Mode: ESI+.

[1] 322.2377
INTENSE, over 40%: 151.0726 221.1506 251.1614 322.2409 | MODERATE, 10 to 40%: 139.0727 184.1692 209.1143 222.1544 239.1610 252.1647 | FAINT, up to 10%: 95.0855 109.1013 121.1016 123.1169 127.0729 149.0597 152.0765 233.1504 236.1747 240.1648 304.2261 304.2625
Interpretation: Ion formula probably C19H32NO3+. This scan alone may not settle the call. Retention 11.0 min.

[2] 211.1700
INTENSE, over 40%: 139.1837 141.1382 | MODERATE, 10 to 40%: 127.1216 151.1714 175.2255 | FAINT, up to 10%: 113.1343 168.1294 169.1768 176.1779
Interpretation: The ion is C13H23O2+. This scan alone may not settle the call. Much of the strong signal is not assigned to this ion. Retention 11.0 min.

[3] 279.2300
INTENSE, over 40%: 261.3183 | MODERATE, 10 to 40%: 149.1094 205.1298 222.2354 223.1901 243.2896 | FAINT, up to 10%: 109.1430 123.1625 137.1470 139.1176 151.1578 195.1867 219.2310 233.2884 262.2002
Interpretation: The ion is C18H31O2+. This scan alone may not settle the call. Much of the strong signal is not assigned to this ion. Retention 11.2 min.

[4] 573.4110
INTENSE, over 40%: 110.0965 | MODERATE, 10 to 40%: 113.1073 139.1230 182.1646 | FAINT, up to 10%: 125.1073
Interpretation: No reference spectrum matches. No confident formula. Fragments with one fitting formula: 139.1230 C8H15N2+, 113.1073 C6H13N2+, 110.0965 C7H12N+. Retention 11.3 min.

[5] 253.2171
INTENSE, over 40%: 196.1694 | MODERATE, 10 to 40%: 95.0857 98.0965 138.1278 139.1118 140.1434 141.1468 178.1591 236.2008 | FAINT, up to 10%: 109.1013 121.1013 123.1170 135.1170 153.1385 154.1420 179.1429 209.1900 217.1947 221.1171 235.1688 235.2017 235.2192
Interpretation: Ion formula probably C16H29O2+. The call may need more than this one scan. Retention 11.4 min.

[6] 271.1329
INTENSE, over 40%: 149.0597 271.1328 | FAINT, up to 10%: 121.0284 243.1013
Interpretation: Main product ions: 243.1013 C15H15O3+, 149.0597 C9H9O2+, 121.0284 C7H5O2+. [M+H]+ of C17H18O3, probably bis(4-ethoxyphenyl)methanone, CCOc1ccc(C(=O)c2ccc(OCC)cc2)cc1. Likely class: Benzene and substituted derivatives. Estimated probability 0.75. Retention 11.5 min.
Chance of each structure for C17H18O3 [M+H]+: bis(4-ethoxyphenyl)methanone, CCOc1ccc(C(=O)c2ccc(OCC)cc2)cc1: 0.75; bis(3-ethyl-4-hydroxyphenyl)methanone, CCc1cc(C(=O)c2ccc(O)c(CC)c2)ccc1O: 0.03; something else: 0.22

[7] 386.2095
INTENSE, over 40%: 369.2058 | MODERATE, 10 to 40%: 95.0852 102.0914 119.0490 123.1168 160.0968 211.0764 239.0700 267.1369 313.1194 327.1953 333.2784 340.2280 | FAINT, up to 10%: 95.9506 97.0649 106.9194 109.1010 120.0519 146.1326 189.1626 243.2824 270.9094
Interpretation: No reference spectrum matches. No confident formula. Fragments with one fitting formula: 123.1168 C9H15+, 109.1010 C8H13+, 95.0852 C7H11+. Retention 11.6 min.

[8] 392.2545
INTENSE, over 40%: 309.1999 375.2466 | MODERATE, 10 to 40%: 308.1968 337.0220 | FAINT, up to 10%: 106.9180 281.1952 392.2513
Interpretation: Ion formula probably C21H34N3O4+. This scan alone may not settle the call. Much of the strong signal is not assigned to this ion. Retention 11.6 min.

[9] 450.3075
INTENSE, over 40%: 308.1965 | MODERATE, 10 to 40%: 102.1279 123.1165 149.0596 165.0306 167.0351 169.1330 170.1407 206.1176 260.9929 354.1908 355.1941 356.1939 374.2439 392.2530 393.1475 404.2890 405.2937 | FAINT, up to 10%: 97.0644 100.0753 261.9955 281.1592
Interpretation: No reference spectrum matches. No confident formula. Fragments with one fitting formula: 123.1165 C9H15+, 102.1279 C6H16N+. Retention 11.6 min.

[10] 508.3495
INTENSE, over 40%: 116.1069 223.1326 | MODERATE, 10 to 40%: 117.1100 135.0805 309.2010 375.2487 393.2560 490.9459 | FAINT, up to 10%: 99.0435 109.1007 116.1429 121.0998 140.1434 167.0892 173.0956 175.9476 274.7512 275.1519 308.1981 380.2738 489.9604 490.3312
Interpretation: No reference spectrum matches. No confident formula. Fragments with one fitting formula: 140.1434 C9H18N+, 109.1007 C8H13+. Retention 11.6 min.

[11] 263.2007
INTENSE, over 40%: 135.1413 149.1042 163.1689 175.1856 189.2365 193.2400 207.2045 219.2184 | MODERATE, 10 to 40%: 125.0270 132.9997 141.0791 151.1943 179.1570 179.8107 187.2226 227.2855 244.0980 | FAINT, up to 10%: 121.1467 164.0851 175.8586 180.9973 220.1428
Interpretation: Ion formula probably C17H27O2+. This scan alone may not settle the call. Much of the strong signal is not assigned to this ion. Retention 11.7 min.

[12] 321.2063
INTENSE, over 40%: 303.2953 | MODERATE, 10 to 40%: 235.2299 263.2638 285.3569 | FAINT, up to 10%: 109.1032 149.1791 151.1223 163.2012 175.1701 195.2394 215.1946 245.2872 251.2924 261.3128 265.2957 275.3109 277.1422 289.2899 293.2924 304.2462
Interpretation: Ion formula probably C19H29O4+. This scan alone may not settle the call. Much of the strong signal is not assigned to this ion. Retention 11.8 min.

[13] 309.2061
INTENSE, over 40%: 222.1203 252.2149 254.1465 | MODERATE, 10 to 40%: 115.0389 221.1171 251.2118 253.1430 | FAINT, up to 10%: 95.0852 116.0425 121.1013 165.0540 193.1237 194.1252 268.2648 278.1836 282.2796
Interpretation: The ion is C18H29O4+. This scan alone may not settle the call. Much of the strong signal is not assigned to this ion. Retention 11.9 min.

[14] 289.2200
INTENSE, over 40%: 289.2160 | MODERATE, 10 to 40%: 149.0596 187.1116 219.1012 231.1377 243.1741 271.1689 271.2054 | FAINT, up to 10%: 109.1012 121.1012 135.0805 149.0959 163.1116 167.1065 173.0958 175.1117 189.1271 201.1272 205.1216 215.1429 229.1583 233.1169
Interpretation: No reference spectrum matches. No confident formula. Retention 11.9 min.

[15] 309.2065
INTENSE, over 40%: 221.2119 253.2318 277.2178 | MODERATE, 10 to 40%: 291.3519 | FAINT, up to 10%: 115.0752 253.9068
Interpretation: The ion is C18H29O4+. This scan alone may not settle the call. Much of the strong signal is not assigned to this ion. Retention 11.9 min.

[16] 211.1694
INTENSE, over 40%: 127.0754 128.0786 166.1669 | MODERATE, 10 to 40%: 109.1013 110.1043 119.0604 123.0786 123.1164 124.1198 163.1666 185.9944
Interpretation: The ion is C13H23O2+. This scan alone may not settle the call. Much of the strong signal is not assigned to this ion. Retention 11.9 min.

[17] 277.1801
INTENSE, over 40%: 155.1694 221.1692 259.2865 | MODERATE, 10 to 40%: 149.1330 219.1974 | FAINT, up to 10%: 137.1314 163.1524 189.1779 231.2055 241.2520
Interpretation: The ion is C17H25O3+. This scan alone may not settle the call. Much of the strong signal is not assigned to this ion. Retention 12.0 min.

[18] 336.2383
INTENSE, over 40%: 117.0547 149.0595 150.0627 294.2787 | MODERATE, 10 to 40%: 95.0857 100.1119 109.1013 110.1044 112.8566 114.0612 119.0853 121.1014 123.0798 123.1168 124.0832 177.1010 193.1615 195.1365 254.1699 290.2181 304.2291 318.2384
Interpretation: Ion formula probably C16H34NO6+. The call may need more than this one scan. Retention 12.1 min.

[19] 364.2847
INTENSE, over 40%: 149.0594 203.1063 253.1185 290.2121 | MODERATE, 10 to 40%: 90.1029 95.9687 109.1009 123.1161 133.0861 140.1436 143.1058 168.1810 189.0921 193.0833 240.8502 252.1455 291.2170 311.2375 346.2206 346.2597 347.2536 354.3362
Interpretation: The ion is C22H38NO3+. This scan alone may not settle the call. Retention 12.1 min.

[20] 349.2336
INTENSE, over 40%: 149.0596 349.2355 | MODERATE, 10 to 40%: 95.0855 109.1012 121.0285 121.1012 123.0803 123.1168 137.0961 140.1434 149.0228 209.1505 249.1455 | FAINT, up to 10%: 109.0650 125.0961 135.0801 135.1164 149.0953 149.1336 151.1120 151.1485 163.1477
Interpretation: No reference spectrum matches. Ranked ion formulas (unconfirmed): C16H33N2O6+ (score 0.15, explains 97%). Fragments with one fitting formula: 140.1434 C9H18N+, 123.1168 C9H15+, 109.1012 C8H13+. Retention 12.1 min.

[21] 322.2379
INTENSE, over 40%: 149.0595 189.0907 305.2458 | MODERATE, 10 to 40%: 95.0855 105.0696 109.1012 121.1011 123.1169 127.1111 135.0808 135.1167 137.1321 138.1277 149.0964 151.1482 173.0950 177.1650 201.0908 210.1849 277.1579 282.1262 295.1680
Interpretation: Main product ions: 210.1849 C13H24NO+, 149.0595 C9H9O2+. Ion formula probably C19H32NO3+. Estimated probability 0.51. Retention 12.2 min.

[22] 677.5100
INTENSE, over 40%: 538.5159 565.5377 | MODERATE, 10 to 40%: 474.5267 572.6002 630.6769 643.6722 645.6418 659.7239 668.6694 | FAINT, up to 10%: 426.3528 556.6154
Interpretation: Ion formula probably C37H74O8P+. This scan alone may not settle the call. Retention 12.2 min.

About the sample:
Organism or sample type: Homo sapiens
Mass spectrometer: LTQ Orbitrap Velos
Study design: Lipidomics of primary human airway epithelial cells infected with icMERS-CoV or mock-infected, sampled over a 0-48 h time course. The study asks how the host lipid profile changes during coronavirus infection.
Sample: treatment: mock infection; material: primary human airway epithelial cells; method: lipidomics LC-MS/MS positive mode, HSS T3 column, LTQ Orbitrap Velos; time: 48 h
Dataset: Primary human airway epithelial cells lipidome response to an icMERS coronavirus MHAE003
